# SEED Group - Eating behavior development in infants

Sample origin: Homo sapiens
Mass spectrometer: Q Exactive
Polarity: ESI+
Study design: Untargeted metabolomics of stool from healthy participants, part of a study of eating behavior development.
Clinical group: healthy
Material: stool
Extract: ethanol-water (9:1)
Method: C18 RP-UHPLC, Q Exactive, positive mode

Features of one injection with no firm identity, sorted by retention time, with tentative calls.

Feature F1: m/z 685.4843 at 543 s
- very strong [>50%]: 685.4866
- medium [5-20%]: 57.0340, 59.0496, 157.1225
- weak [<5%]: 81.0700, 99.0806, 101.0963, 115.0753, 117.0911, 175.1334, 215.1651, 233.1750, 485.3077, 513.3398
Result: C36H70NaO10+; most likely C36H70O10 as [M+Na]+. No structure assigned. This ion alone may not settle the call. (p = 0.84).
Peak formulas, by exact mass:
- 57.0340 = C3H5O+
- 59.0496 = C3H7O+
- 81.0700 = C6H9+
- 99.0806 = C6H11O+
- 101.0963 = C6H13O+
- 115.0753 = C6H11O2+
- 117.0911 = C6H13O2+
- 157.1225 = C9H17O2+
- 175.1334 = C9H19O3+
- 215.1651 = C12H23O3+
- 233.1750 = C12H25O4+
- 485.3077 = C24H46NaO8+
- 513.3398 = C26H50NaO8+
- 685.4866 = precursor

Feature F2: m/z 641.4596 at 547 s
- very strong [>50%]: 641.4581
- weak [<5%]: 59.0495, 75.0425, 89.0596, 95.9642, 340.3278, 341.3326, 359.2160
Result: Ion formula C34H66NaO9+; adduct and structure open. This ion alone may not settle the call.

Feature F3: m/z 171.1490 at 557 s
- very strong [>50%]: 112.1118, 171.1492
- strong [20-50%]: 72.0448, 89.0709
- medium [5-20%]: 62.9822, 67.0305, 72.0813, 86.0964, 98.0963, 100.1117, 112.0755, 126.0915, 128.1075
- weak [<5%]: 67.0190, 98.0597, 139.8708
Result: C9H19N2O+; most likely C9H18N2O as [M+H]+. No structure assigned. (p = 0.82).
Peak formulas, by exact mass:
- 72.0448 = C3H6NO+ loss of C6H13N
- 72.0813 = C4H10N+ loss of C5H9NO
- 86.0964 = C5H12N+ loss of C4H7NO
- 89.0709 = C3H9N2O+ loss of C6H10
- 98.0597 = C5H8NO+ loss of C4H11N
- 98.0963 = C6H12N+ loss of C3H7NO
- 100.1117 = C6H14N+ loss of C3H5NO
- 112.0755 = C6H10NO+ loss of C3H9N
- 112.1118 = C7H14N+ loss of C2H5NO
- 126.0915 = C7H12NO+ loss of C2H7N
- 128.1075 = C7H14NO+ loss of C2H5N
- 171.1492 = precursor

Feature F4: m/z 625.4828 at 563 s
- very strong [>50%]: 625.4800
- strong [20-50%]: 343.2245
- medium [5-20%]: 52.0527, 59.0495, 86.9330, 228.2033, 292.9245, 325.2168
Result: Tentative composition C40H65O5+.
